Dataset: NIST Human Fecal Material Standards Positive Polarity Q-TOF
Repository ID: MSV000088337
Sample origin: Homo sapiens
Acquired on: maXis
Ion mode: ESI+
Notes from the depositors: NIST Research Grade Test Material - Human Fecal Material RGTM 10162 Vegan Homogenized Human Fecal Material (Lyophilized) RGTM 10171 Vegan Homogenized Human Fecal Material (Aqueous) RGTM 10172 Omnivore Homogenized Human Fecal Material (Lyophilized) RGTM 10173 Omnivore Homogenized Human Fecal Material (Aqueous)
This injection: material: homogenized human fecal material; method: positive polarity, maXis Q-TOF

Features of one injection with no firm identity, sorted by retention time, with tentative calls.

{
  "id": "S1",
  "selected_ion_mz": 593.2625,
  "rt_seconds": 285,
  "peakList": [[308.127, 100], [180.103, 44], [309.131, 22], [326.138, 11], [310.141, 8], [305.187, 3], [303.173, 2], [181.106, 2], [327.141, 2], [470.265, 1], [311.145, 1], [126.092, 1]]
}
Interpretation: Likely Piperine, O=C(C=CC=Cc1ccc2c(c1)OCO2)N1CCCCC1 (C17H19NO3, [2M+Na]+). Another ion of the same compound would help confirm this.
Peak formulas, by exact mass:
  180.103: C10H14NO2+

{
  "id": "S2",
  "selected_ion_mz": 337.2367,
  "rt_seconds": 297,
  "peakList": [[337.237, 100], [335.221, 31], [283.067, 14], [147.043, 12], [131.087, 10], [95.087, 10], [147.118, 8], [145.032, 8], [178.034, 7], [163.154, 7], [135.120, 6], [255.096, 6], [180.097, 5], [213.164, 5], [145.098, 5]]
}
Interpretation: Tentative composition C20H33O4+. A better scan would help confirm this.

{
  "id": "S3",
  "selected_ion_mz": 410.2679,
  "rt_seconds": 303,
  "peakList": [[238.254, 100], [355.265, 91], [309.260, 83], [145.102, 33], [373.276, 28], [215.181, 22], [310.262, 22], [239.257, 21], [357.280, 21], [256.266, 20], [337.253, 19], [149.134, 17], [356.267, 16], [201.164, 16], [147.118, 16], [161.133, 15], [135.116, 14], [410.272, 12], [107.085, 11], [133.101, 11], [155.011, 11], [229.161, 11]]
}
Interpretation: By mass alone: 149.134 C11H17+, 147.118 C11H15+.

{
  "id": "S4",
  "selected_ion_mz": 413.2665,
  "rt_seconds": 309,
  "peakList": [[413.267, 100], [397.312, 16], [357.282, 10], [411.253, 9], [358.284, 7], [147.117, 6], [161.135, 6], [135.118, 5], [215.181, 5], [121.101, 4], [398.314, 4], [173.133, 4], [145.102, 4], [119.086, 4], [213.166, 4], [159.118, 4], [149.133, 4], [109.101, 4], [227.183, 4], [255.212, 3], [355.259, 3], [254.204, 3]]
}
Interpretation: Tentative composition C24H38NaO4+.
Structure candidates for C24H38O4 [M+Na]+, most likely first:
  Apocholic acid, CC(CCC(=O)O)C1CCC2=C3CCC4CC(O)CCC4(C)C3CC(O)C21C, p=36%
  7alpha,12alpha-Dihydroxy-5beta-chol-2-en-24-oic Acid, CC(CCC(=O)O)C1CCC2C3C(O)CC4CC=CCC4(C)C3CC(O)C12C, p=9%
  none of these, p=55%
Peak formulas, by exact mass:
  413.267: precursor
  355.259: C22H36NaO2+
  215.181: C16H23+
  213.166: C16H21+
  173.133: C13H17+
  161.135: C12H17+
  159.118: C12H15+
  149.133: C11H17+
  145.102: C11H13+
  135.118: C10H15+
  119.086: C9H11+
  109.101: C8H13+

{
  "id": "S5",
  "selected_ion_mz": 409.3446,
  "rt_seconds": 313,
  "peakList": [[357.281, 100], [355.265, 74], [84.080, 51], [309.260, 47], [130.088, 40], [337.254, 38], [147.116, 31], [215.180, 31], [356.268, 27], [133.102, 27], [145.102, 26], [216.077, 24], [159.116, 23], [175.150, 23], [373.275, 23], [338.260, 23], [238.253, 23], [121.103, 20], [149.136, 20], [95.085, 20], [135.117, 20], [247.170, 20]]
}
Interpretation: Tentative composition C24H45N2O3+.
Peak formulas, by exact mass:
  337.254: C19H33N2O3+
  309.260: C23H33+
  238.253: C16H32N+
  215.180: C16H23+
  175.150: C13H19+
  159.116: C12H15+
  145.102: C11H13+
  135.117: C10H15+
  133.102: C10H13+
  130.088: C6H12NO2+
  121.103: C9H13+
  95.085: C7H11+
  84.080: C5H10N+

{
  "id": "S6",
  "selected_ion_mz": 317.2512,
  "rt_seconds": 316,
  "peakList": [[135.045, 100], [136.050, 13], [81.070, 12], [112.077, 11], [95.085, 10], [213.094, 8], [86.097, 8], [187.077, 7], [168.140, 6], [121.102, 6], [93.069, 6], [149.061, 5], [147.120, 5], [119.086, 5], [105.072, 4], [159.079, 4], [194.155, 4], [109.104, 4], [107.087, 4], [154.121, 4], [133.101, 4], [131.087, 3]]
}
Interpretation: The ion is C21H33O2+. A better scan would help confirm this.
Peak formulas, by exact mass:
  149.061: C9H9O2+
  135.045: C8H7O2+
  121.102: C9H13+
  119.086: C9H11+
  105.072: C8H9+
  95.085: C7H11+
  93.069: C7H9+
  81.070: C6H9+

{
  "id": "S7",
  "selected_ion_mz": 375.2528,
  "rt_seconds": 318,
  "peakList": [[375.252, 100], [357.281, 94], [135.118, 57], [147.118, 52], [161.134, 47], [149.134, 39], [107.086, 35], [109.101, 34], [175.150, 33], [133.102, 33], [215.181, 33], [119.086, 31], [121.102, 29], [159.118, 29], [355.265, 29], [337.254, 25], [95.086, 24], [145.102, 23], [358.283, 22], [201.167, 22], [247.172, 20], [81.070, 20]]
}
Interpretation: Tentative composition C23H35O4+.
Peak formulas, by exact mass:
  375.252: precursor
  247.172: C16H23O2+
  215.181: C16H23+
  175.150: C13H19+
  161.134: C12H17+
  159.118: C12H15+
  149.134: C11H17+
  147.118: C11H15+
  145.102: C11H13+
  135.118: C10H15+
  133.102: C10H13+
  121.102: C9H13+
  119.086: C9H11+
  109.101: C8H13+
  107.086: C8H11+
  95.086: C7H11+
  81.070: C6H9+

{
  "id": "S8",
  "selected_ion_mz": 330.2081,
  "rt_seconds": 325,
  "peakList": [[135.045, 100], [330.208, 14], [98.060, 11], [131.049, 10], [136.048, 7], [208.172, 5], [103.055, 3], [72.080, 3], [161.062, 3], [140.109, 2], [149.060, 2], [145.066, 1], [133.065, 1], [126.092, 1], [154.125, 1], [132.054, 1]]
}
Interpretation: [M+H]+ of C20H27NO3; best candidate, uncertain: Piperamide-C9:1, O=C(CCCCCCC=Cc1ccc2c(c1)OCO2)N1CCCC1. Class: Benzodioxoles.
Structure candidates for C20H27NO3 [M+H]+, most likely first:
  Piperamide-C9:1, O=C(CCCCCCC=Cc1ccc2c(c1)OCO2)N1CCCC1, p=63%
  none of these, p=37%
Peak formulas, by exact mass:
  330.208: precursor
  208.172: C13H22NO+
  135.045: C8H7O2+
  131.049: C9H7O+
  98.060: C5H8NO+

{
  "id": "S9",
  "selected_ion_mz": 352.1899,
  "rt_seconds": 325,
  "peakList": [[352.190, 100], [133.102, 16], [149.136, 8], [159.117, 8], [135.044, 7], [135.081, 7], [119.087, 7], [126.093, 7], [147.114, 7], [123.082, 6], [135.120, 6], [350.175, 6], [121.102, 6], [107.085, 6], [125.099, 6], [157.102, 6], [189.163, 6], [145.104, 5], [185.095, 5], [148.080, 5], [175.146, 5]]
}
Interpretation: [M+Na]+ of C20H27NO3; best candidate, uncertain: Piperamide-C9:1, O=C(CCCCCCC=Cc1ccc2c(c1)OCO2)N1CCCC1. Another ion of the same compound would help confirm this.
Peak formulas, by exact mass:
  352.190: precursor
  185.095: C11H14NaO+
  157.102: C12H13+
  145.104: C11H13+
  133.102: C10H13+
  126.093: C7H12NO+
  123.082: C8H11O+
  121.102: C9H13+
  119.087: C9H11+

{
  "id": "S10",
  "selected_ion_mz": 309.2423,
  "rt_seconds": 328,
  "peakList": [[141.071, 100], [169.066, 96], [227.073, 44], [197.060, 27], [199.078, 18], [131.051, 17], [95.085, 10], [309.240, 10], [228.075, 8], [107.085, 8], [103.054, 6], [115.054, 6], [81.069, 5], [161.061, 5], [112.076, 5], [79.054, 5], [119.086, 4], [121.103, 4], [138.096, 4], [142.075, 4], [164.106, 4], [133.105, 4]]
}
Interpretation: Tentative composition C19H33O3+. A better scan would help confirm this.

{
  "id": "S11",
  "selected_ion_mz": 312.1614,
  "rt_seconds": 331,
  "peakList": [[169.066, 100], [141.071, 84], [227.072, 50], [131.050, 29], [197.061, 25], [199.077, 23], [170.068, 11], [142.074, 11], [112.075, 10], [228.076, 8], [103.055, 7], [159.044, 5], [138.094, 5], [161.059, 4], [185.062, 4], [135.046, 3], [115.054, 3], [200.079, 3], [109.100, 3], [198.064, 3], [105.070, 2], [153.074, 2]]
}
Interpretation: Likely Piperettine, O=C(C=CC=CC=Cc1ccc2c(c1)OCO2)N1CCCCC1 (C19H21NO3, [M+H]+).
Structure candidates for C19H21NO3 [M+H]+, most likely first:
  Piperettine, O=C(C=CC=CC=Cc1ccc2c(c1)OCO2)N1CCCCC1, p=71%
  none of these, p=29%
Peak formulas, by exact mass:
  227.072: C14H11O3+
  199.077: C13H11O2+
  197.061: C13H9O2+
  169.066: C12H9O+
  161.059: C10H9O2+
  159.044: C10H7O2+
  141.071: C11H9+
  138.094: C8H12NO+
  131.050: C9H7O+
  112.075: C6H10NO+
  103.055: C8H7+

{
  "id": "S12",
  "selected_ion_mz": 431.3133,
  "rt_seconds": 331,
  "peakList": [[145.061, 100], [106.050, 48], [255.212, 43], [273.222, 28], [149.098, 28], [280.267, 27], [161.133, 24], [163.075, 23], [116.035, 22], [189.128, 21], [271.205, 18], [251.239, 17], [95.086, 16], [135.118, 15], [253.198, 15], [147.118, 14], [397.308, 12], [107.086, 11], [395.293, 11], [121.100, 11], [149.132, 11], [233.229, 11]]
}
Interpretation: C22H43N2O6+; most likely C22H42N2O6 as [M+H]+. No structure assigned. A better scan would help confirm this.
Structure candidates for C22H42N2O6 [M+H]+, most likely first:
  N-3-hydroxy-13-methyl-hexadecanoyl glycyl-serine, CC(C)CCCCCCCCCCCC(O)CC(=O)NCC(=O)NC(CO)C(=O)O, p=27%
  CCCC(C)CCCCCCCCCC(O)CC(=O)NCC(=O)NC(CO)C(=O)O, p=4%
  none of these, p=69%
Peak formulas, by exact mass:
  395.293: C22H39N2O4+
  280.267: C18H34NO+
  273.222: C19H29O+
  255.212: C19H27+
  253.198: C19H25+
  251.239: C17H31O+
  233.229: C17H29+
  189.128: C13H17O+
  163.075: C10H11O2+
  161.133: C12H17+
  149.132: C11H17+
  149.098: C10H13O+
  147.118: C11H15+
  145.061: C5H9N2O3+
  135.118: C10H15+
  121.100: C9H13+
  116.035: C4H6NO3+
  107.086: C8H11+
  106.050: C3H8NO3+
  95.086: C7H11+

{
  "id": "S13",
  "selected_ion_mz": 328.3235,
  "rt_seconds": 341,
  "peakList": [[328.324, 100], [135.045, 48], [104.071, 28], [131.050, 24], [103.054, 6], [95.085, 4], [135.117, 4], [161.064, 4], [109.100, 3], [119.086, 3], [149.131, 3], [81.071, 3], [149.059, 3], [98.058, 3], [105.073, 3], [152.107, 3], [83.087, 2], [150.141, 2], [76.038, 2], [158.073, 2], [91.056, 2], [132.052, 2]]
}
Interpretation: The ion is C20H42NO2+. A better scan would help confirm this.

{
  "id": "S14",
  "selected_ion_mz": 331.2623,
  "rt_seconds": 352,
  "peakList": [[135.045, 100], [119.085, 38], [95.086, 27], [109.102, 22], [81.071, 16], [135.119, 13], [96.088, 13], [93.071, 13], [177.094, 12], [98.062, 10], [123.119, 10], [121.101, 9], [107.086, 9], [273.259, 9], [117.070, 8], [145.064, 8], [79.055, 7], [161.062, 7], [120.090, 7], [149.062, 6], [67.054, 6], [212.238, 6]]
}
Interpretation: By mass alone: 135.119 C10H15+, 123.119 C9H15+, 93.071 C7H9+, 81.071 C6H9+, 79.055 C6H7+.

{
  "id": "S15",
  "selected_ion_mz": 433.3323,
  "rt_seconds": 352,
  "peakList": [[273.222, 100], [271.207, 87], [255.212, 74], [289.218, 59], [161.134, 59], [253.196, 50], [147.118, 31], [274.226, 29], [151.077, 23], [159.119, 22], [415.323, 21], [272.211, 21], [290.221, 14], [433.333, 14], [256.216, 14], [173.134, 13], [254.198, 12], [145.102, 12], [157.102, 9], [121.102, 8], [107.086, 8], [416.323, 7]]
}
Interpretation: C27H45O4+; most likely C27H44O4 as [M+H]+. No structure assigned.
Peak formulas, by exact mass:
  433.333: precursor
  415.323: C27H43O3+
  289.218: C19H29O2+
  273.222: C19H29O+
  271.207: C19H27O+
  255.212: C19H27+
  173.134: C13H17+
  161.134: C12H17+
  159.119: C12H15+
  157.102: C12H13+
  151.077: C9H11O2+
  147.118: C11H15+
  145.102: C11H13+
  121.102: C9H13+
  107.086: C8H11+

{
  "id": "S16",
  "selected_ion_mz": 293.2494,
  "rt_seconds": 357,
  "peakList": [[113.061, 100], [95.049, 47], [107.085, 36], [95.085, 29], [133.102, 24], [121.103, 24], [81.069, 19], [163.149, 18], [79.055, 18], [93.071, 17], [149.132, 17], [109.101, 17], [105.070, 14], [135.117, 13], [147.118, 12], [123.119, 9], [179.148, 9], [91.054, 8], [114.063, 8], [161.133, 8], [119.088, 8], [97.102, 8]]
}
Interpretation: C19H33O2+; most likely C19H32O2 as [M+H]+. No structure assigned.
Peak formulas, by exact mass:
  163.149: C12H19+
  161.133: C12H17+
  149.132: C11H17+
  147.118: C11H15+
  135.117: C10H15+
  133.102: C10H13+
  123.119: C9H15+
  121.103: C9H13+
  119.088: C9H11+
  113.061: C6H9O2+
  109.101: C8H13+
  107.085: C8H11+
  105.070: C8H9+
  97.102: C7H13+
  95.085: C7H11+
  95.049: C6H7O+
  93.071: C7H9+
  91.054: C7H7+
  81.069: C6H9+
  79.055: C6H7+

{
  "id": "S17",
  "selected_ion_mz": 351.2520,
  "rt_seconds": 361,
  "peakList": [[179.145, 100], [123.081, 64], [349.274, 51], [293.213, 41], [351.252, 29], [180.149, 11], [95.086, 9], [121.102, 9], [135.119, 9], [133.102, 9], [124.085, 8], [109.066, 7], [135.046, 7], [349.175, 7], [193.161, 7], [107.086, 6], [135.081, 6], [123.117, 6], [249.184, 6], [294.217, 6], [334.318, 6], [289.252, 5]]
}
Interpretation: Tentative composition C19H36NaO4+. Another ion of the same compound would help confirm this.
Peak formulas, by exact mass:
  351.252: precursor
  289.252: C18H34NaO+
  193.161: C13H21O+
  179.145: C12H19O+
  135.119: C10H15+
  135.081: C9H11O+
  133.102: C10H13+
  123.081: C8H11O+
  121.102: C9H13+
  109.066: C7H9O+
  107.086: C8H11+
  95.086: C7H11+

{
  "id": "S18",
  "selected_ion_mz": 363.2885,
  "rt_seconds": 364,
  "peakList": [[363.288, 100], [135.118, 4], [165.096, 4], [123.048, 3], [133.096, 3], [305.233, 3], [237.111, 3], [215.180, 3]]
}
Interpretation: Tentative composition C21H40NaO3+. Another ion of the same compound would help confirm this.

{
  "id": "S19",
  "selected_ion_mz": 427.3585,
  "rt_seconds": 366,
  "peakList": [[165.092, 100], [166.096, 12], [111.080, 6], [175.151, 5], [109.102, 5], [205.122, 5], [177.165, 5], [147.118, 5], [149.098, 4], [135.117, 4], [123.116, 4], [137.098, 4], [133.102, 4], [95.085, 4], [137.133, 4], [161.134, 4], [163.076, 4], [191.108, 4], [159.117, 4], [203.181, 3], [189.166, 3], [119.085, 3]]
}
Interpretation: C29H47O2+; most likely C29H46O2 as [M+H]+. No structure assigned.
Structure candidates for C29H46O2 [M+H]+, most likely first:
  CC(C)=CCCC(C)=CCCC(C)CCCC1(C)CCc2c(C)c(O)c(C)c(C)c2O1, p=30%
  CC(C)=CCCC(C)=CCCC(C)=CCCC(C)CCc1c(C)c(O)c(C)c(C)c1O, p=8%
  none of these, p=62%
Peak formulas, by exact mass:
  205.122: C13H17O2+
  177.165: C13H21+
  175.151: C13H19+
  165.092: C10H13O2+
  149.098: C10H13O+
  147.118: C11H15+
  137.098: C9H13O+
  135.117: C10H15+
  133.102: C10H13+
  123.116: C9H15+
  111.080: C7H11O+
  109.102: C8H13+

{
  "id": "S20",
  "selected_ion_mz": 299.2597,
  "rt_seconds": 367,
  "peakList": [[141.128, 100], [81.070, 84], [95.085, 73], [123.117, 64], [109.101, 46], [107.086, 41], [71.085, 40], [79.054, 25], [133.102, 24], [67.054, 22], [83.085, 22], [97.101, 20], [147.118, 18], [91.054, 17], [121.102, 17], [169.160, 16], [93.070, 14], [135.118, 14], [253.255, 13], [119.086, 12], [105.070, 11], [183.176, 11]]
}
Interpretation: [M+H]+ of C18H34O3; best candidate, uncertain: 10-Oxooctadecanoic acid, CCCCCCCCC(=O)CCCCCCCCC(=O)O.
Structure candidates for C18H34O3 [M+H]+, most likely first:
  10-Oxooctadecanoic acid, CCCCCCCCC(=O)CCCCCCCCC(=O)O, p=65%
  none of these, p=35%
Peak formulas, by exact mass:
  253.255: C17H33O+
  183.176: C12H23O+
  169.160: C11H21O+
  147.118: C11H15+
  141.128: C9H17O+
  135.118: C10H15+
  133.102: C10H13+
  123.117: C9H15+
  121.102: C9H13+
  119.086: C9H11+
  109.101: C8H13+
  107.086: C8H11+
  105.070: C8H9+
  97.101: C7H13+
  95.085: C7H11+
  93.070: C7H9+
  91.054: C7H7+
  83.085: C6H11+
  81.070: C6H9+
  79.054: C6H7+
  71.085: C5H11+
  67.054: C5H7+

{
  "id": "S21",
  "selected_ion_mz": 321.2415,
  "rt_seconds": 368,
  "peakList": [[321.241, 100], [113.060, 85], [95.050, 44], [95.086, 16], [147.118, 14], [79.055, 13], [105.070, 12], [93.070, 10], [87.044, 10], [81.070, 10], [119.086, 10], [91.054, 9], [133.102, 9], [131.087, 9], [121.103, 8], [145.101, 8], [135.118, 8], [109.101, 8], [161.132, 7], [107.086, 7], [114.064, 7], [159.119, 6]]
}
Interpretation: [M+Na]+ of C18H34O3; best candidate, uncertain: 10-Oxooctadecanoic acid, CCCCCCCCC(=O)CCCCCCCCC(=O)O. Class: Fatty Acyls. Another ion of the same compound would help confirm this.
Peak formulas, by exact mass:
  321.241: precursor
  159.119: C12H15+
  147.118: C11H15+
  135.118: C10H15+
  133.102: C10H13+
  131.087: C10H11+
  121.103: C9H13+
  119.086: C9H11+
  113.060: C6H9O2+
  109.101: C8H13+
  107.086: C8H11+
  105.070: C8H9+
  95.086: C7H11+
  95.050: C6H7O+
  93.070: C7H9+
  87.044: C4H7O2+
  81.070: C6H9+
  79.055: C6H7+

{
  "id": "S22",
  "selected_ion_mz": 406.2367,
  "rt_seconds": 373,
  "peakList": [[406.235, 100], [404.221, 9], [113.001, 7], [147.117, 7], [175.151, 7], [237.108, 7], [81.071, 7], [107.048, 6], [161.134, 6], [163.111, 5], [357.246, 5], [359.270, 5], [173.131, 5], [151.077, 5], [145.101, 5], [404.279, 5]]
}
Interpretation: The ion is C24H33NNaO3+. Class: Benzodioxoles. Another ion of the same compound would help confirm this.
Peak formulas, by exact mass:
  406.235: precursor
  357.246: C23H33O3+
  175.151: C13H19+
  161.134: C12H17+
  151.077: C9H11O2+
  147.117: C11H15+
  81.071: C6H9+
